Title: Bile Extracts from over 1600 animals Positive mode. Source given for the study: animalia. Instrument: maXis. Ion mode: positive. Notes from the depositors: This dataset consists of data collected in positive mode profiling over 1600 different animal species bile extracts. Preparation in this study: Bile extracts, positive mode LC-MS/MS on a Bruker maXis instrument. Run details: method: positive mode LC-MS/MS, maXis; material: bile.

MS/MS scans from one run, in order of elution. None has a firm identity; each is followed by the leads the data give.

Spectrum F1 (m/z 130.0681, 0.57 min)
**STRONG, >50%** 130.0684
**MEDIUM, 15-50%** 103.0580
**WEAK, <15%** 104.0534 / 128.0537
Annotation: Likely formula C6H11NS ([M+H]+, ion C6H12NS+). This scan alone may not settle the call.
Peak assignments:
103.0580: C5H11S+
104.0534: C4H10NS+
130.0684: C6H12NS+ (precursor)

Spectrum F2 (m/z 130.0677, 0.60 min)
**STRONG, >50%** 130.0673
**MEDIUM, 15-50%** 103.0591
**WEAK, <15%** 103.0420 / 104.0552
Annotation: Tentative composition C6H12NS+. This scan alone may not settle the call.

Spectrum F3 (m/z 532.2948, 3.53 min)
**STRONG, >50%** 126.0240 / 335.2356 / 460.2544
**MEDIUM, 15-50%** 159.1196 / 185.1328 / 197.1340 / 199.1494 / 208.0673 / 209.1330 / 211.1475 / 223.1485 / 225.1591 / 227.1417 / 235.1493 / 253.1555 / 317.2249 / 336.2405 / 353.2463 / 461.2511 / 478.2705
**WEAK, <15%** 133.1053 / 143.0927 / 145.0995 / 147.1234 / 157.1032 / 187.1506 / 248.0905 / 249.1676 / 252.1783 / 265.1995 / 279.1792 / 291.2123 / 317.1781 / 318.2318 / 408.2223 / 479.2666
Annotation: Likely formula C26H45NO8S ([M+H]+, ion C26H46NO8S+). Class: Steroids and steroid derivatives. This scan alone may not settle the call.
Candidates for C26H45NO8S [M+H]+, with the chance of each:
CC(CC(O)C(=O)NCCS(=O)(=O)O)C1CC(O)C2C3C(O)CC4CC(O)CCC4(C)C3CCC12C, p=8%
CC(CC(O)C(=O)NCCS(=O)(=O)O)C1CCC2C3C(O)C(O)C4CC(O)CCC4(C)C3CCC12C (in silico), p=7%
something else, p=85%
Peak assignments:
133.1053: C7H17S+
159.1196: C9H19S+
185.1328: C14H17+
187.1506: C11H23S+
209.1330: C16H17+
211.1475: C16H19+
223.1485: C17H19+
227.1417: C16H19O+
248.0905: C13H14NO4+
249.1676: C16H25S+
252.1783: C15H26NS+
279.1792: C13H27O6+
291.2123: C19H31S+
317.1781: C16H29O4S+
317.2249: C24H29+
318.2318: C24H30+•
335.2356: C24H31O+
353.2463: C24H33O2+
479.2666: C23H43O8S+

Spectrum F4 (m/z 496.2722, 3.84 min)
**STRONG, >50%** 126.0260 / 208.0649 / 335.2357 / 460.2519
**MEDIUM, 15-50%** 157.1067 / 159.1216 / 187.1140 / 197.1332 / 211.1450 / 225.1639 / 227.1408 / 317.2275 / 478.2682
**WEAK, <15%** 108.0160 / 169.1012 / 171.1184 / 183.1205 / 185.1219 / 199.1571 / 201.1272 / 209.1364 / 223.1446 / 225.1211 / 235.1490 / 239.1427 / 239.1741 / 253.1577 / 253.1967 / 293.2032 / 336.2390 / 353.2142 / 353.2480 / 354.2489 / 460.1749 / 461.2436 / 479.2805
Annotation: Likely formula C26H41NO6S ([M+H]+, ion C26H42NO6S+).

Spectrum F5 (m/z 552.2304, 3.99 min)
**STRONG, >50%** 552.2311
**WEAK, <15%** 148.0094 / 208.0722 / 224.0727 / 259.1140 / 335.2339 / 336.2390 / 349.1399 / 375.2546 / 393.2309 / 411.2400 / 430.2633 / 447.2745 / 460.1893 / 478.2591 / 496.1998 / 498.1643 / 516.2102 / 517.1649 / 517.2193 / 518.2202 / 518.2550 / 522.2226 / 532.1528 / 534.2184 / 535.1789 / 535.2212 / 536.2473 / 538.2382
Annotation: Precursor loses H2O to 534.2184, 2 H2O to 516.2102.

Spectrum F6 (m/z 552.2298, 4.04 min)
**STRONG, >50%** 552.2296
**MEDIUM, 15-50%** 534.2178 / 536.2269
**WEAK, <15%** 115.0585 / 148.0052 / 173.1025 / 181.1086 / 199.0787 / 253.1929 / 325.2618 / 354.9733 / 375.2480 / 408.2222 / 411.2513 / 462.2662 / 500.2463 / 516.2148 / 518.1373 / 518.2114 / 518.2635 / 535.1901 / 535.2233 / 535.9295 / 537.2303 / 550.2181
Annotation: Precursor loses H2O to 534.2178. Low-mass fragments fit 173.1025 C6H13N4O2+.

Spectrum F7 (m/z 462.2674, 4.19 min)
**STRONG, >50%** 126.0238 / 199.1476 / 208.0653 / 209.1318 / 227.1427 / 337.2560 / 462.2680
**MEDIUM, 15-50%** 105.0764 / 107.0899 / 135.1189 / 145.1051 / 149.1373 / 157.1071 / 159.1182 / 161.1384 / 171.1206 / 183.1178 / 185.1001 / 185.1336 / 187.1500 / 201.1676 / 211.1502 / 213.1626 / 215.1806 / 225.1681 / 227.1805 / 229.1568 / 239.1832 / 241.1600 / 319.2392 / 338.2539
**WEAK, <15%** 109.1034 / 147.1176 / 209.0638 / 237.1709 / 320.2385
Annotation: Tentative composition C26H40NO4S+.

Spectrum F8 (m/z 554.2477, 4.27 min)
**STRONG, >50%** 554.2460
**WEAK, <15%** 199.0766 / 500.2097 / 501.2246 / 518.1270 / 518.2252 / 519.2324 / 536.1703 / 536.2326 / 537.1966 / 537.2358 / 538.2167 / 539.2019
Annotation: Tentative composition C29H36N3O8+. This scan alone may not settle the call.
